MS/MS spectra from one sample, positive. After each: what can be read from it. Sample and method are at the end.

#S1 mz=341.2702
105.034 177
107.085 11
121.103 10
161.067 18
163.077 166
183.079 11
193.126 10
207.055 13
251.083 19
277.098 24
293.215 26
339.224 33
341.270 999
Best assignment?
Formula candidates: C20H37O4+ (61% of fragment height). The first would be C20H36O4 as [M+H]+. If C20H37O4+: fragment formulas: 293.215 C18H29O3+, 163.077 C10H11O2+, 121.103 C9H13+, 107.085 C8H11+, 105.034 C7H5O+. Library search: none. Eluted at 7.4 min.

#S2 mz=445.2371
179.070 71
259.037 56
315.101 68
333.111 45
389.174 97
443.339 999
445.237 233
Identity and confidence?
Tentative composition C20H39NaO7P+. Much of the strong signal is not assigned to this ion. Eluted at 7.5 min.

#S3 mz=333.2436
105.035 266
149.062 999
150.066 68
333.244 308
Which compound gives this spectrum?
Tentative composition C21H33O3+. Eluted at 8.0 min.
Annotated peaks: 333.244 C21H33O3+ precursor; 149.062 C9H9O2+; 105.035 C7H5O+

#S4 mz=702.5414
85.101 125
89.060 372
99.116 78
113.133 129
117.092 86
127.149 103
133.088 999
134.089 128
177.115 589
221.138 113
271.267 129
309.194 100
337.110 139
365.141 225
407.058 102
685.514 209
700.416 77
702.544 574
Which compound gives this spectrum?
[M+NH4]+ of C35H72O12; a weak lead is CCCCCCCCCCCCCOCCOCCOCCOCCOCCOCCOCCOCCOCCOCCOCCO or something close to it. Class: Organooxygen compounds. A better scan would help confirm this. Eluted at 7.3 min.
Possible structures for C35H72O12 [M+NH4]+ (probability): CCCCCCCCCCCCCOCCOCCOCCOCCOCCOCCOCCOCCOCCOCCOCCO (0.33); CC(C)CCCCCCCCCCOCCOCCOCCOCCOCCOCCOCCOCCOCCOCCOCCO (0.06); something else (0.61)
Annotated peaks: 702.544 C35H76NO12+ precursor; 685.514 C35H73O12+ loss of NH3; 309.194 C14H29O7+; 271.267 C17H35O2+; 221.138 C10H21O5+; 177.115 C8H17O4+; 133.088 C6H13O3+; 127.149 C9H19+; 117.092 C6H13O2+; 113.133 C8H17+; 99.116 C7H15+; 89.060 C4H9O2+; 85.101 C6H13+

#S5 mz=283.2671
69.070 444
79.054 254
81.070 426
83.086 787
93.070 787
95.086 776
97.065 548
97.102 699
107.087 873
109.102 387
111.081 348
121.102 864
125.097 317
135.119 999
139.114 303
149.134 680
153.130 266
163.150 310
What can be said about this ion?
C18H35O2+; most likely C18H34O2 as [M+H]+. No structure assigned. Class: Fatty Acyls. Eluted at 7.2 min.
Annotated peaks: 149.134 C11H17+; 139.114 C9H15O+; 135.119 C10H15+; 125.097 C8H13O+; 121.102 C9H13+; 111.081 C7H11O+; 109.102 C8H13+; 107.087 C8H11+; 97.102 C7H13+; 97.065 C6H9O+; 95.086 C7H11+; 93.070 C7H9+; 83.086 C6H11+; 81.070 C6H9+; 79.054 C6H7+; 69.070 C5H9+

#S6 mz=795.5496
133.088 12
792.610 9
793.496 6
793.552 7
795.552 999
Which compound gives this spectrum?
Tentative composition C39H80NaO14+. This ion alone may not settle the call. Eluted at 7.3 min.

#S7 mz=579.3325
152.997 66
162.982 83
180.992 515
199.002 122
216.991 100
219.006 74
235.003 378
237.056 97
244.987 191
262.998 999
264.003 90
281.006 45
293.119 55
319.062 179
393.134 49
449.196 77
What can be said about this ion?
C28H52O10P+; most likely C28H51O10P as [M+H]+. No structure assigned. Eluted at 8.2 min.

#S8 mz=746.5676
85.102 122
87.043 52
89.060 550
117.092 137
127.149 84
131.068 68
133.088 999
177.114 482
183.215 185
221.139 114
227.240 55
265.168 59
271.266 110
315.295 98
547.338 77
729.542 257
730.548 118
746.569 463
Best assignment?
[M+NH4]+ of C37H76O13; a weak lead is CCCCCCCCCCCCCOCCOCCOCCOCCOCCOCCOCCOCCOCCOCCOCCOCCO or something close to it. Class: Organooxygen compounds. A better scan would help confirm this. Eluted at 7.4 min.
Possible structures for C37H76O13 [M+NH4]+ (probability): CCCCCCCCCCCCCOCCOCCOCCOCCOCCOCCOCCOCCOCCOCCOCCOCCO (0.36); something else (0.64)
Annotated peaks: 746.569 C37H80NO13+ precursor; 729.542 C37H77O13+ loss of NH3; 547.338 C24H51O13+; 271.266 C17H35O2+; 265.168 C12H25O6+; 227.240 C15H31O+; 221.139 C10H21O5+; 177.114 C8H17O4+; 133.088 C6H13O3+; 127.149 C9H19+; 117.092 C6H13O2+; 89.060 C4H9O2+; 87.043 C4H7O2+; 85.102 C6H13+

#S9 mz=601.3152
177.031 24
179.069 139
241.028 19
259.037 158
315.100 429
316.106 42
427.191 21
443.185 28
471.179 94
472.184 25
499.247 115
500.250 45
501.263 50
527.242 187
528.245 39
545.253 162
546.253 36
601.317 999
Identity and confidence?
C28H51NaO10P+; most likely C28H51O10P as [M+Na]+. No structure assigned. A better scan would help confirm this. Eluted at 8.2 min.
Annotated peaks: 601.317 C28H51NaO10P+ precursor; 545.253 C24H43NaO10P+ loss of C4H8; 527.242 C24H41NaO9P+ loss of C4H10O; 471.179 C20H33NaO9P+; 443.185 C19H33NaO8P+; 427.191 C19H33NaO7P+

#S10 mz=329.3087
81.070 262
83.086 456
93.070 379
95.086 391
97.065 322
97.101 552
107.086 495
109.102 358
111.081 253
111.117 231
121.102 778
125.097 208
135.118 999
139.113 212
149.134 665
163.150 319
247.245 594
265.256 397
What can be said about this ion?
[M+H]+ of C20H40O3; a weak lead is ethyl 9-hydroxyoctadecanoate, CCCCCCCCCC(O)CCCCCCCC(=O)OCC or something close to it. Eluted at 8.5 min.
Possible structures for C20H40O3 [M+H]+ (probability): ethyl 18-hydroxyoctadecanoate, CCOC(=O)CCCCCCCCCCCCCCCCCO (0.07); ethyl 12-hydroxyoctadecanoate, CCCCCCC(O)CCCCCCCCCCC(=O)OCC (0.05); ethyl 10-hydroxyoctadecanoate, CCCCCCCCC(O)CCCCCCCCC(=O)OCC (0.03); ethyl 9-hydroxyoctadecanoate, CCCCCCCCCC(O)CCCCCCCC(=O)OCC (0.03); something else (0.82)
Annotated peaks: 265.256 C18H33O+ loss of C2H8O2; 247.245 C18H31+ loss of C2H10O3; 163.150 C12H19+; 149.134 C11H17+; 139.113 C9H15O+; 135.118 C10H15+; 125.097 C8H13O+; 121.102 C9H13+; 111.117 C8H15+; 111.081 C7H11O+; 109.102 C8H13+; 107.086 C8H11+; 97.101 C7H13+; 97.065 C6H9O+; 95.086 C7H11+; 93.070 C7H9+; 83.086 C6H11+; 81.070 C6H9+

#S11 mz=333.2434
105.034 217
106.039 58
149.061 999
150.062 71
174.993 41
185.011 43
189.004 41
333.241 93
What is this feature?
Tentative composition C21H33O3+. Eluted at 8.1 min.
Annotated peaks: 333.241 C21H33O3+ precursor; 149.061 C9H9O2+; 105.034 C7H5O+

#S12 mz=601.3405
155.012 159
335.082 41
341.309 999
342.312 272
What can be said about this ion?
Probably LPI 18:0, C27H53O12P, as [M+H]+. Eluted at 7.1 min.
Annotated peaks: 341.309 C21H41O3+

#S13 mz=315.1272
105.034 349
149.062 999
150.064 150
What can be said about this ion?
Likely Diethylene glycol dibenzoate, O=C(OCCOCCOC(=O)c1ccccc1)c1ccccc1 or a close isomer (C18H18O5, [M+H]+). Eluted at 7.6 min.
Possible structures for C18H18O5 [M+H]+ (probability): Diethylene glycol dibenzoate, O=C(OCCOCCOC(=O)c1ccccc1)c1ccccc1 (0.45); something else (0.55)
Annotated peaks: 149.062 C9H9O2+; 105.034 C7H5O+

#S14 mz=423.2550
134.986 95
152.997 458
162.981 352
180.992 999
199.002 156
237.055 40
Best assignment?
Tentatively dibutyl 2-dibutoxyphosphorylbutanedioate, CCCCOC(=O)CC(C(=O)OCCCC)P(=O)(OCCCC)OCCCC (C20H39O7P, [M+H]+). A better scan would help confirm this. Eluted at 7.5 min.
Possible structures for C20H39O7P [M+H]+ (probability): dibutyl 2-dibutoxyphosphorylbutanedioate, CCCCOC(=O)CC(C(=O)OCCCC)P(=O)(OCCCC)OCCCC (0.58); something else (0.42)
Annotated peaks: 237.055 C8H14O6P+; 180.992 C4H6O6P+; 162.981 C4H4O5P+; 152.997 C3H6O5P+; 134.986 C3H4O4P+

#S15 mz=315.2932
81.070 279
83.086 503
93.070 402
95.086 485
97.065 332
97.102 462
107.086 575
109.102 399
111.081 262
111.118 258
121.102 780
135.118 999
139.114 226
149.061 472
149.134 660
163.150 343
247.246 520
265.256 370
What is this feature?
Tentative composition C19H39O3+. This ion alone may not settle the call. Eluted at 8.2 min.
Annotated peaks: 265.256 C18H33O+ loss of CH6O2; 247.246 C18H31+ loss of CH8O3; 163.150 C12H19+; 149.134 C11H17+; 139.114 C9H15O+; 135.118 C10H15+; 121.102 C9H13+; 111.118 C8H15+; 111.081 C7H11O+; 109.102 C8H13+; 107.086 C8H11+; 97.102 C7H13+; 97.065 C6H9O+; 95.086 C7H11+; 93.070 C7H9+; 83.086 C6H11+; 81.070 C6H9+

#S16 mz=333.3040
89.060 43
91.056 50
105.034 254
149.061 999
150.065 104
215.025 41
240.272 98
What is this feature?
C19H41O4+; most likely C19H40O4 as [M+H]+. No structure assigned. Much of the strong signal is not assigned to this ion. Eluted at 7.6 min.

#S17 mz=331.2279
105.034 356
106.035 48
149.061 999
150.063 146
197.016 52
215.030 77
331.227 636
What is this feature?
Probably FA 18:3;O methyl ester, C19H32O3, as [M+Na]+. This ion alone may not settle the call. Eluted at 7.7 min.
Annotated peaks: 331.227 C19H32NaO3+ precursor; 149.061 C9H9O2+; 105.034 C7H5O+

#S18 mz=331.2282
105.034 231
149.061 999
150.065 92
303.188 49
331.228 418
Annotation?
Probably FA 18:3;O methyl ester, C19H32O3, as [M+Na]+. This ion alone may not settle the call. Eluted at 7.7 min.
Annotated peaks: 331.228 C19H32NaO3+ precursor; 149.061 C9H9O2+; 105.034 C7H5O+

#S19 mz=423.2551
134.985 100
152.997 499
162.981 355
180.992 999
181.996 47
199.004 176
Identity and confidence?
Tentatively dibutyl 2-dibutoxyphosphorylbutanedioate, CCCCOC(=O)CC(C(=O)OCCCC)P(=O)(OCCCC)OCCCC (C20H39O7P, [M+H]+). A better scan would help confirm this. Eluted at 7.5 min.
Possible structures for C20H39O7P [M+H]+ (probability): dibutyl 2-dibutoxyphosphorylbutanedioate, CCCCOC(=O)CC(C(=O)OCCCC)P(=O)(OCCCC)OCCCC (0.57); something else (0.43)
Annotated peaks: 180.992 C4H6O6P+; 162.981 C4H4O5P+; 152.997 C3H6O5P+; 134.985 C3H4O4P+

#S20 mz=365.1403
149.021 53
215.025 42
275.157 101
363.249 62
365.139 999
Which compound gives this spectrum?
Tentative composition C20H22NaO5+. A better scan would help confirm this. Eluted at 7.0 min.

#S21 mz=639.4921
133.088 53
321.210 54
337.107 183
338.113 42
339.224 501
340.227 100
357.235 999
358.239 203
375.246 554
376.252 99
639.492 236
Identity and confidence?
Tentative composition C36H67N2O7+. This spectrum alone may not be enough to confirm it. Eluted at 7.2 min.

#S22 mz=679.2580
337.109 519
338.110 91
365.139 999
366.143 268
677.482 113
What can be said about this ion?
Formula candidates: C40H39O10+ (90% of fragment height). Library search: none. Eluted at 7.9 min.

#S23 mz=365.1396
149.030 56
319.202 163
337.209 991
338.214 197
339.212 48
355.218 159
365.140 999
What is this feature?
Tentative composition C20H22NaO5+. A better scan would help confirm this. Much of the strong signal is not assigned to this ion. Eluted at 8.1 min.

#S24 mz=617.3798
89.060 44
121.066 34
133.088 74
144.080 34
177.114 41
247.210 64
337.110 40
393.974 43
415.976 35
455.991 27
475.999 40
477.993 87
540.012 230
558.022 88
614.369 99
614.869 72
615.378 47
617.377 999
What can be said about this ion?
Fragments with one fitting formula: 89.060 C4H9O2+. Possible markers: 89.060 (polyethylene glycol unit). No confident formula. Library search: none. Eluted at 7.0 min.

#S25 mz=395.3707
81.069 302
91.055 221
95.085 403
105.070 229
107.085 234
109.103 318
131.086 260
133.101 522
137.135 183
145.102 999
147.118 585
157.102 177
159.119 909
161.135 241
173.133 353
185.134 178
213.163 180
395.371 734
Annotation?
C29H47+; most likely C29H50O2 as [M+H-2H2O]+. No structure assigned. Class: Steroids and steroid derivatives. Eluted at 7.8 min.
Annotated peaks: 395.371 C29H47+ precursor; 213.163 C16H21+; 185.134 C14H17+; 173.133 C13H17+; 159.119 C12H15+; 157.102 C12H13+; 147.118 C11H15+; 145.102 C11H13+; 133.101 C10H13+; 131.086 C10H11+; 109.103 C8H13+; 107.085 C8H11+; 105.070 C8H9+; 95.085 C7H11+; 91.055 C7H7+; 81.069 C6H9+

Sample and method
Species: Homo sapiens
Mass spectrometer: maXis
Preparation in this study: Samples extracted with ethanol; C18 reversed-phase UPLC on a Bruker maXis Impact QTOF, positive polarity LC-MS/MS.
Material: feces
Clinical group: healthy late preterm infant
Method: C18 RP-UPLC maXis Impact positive mode
Keywords: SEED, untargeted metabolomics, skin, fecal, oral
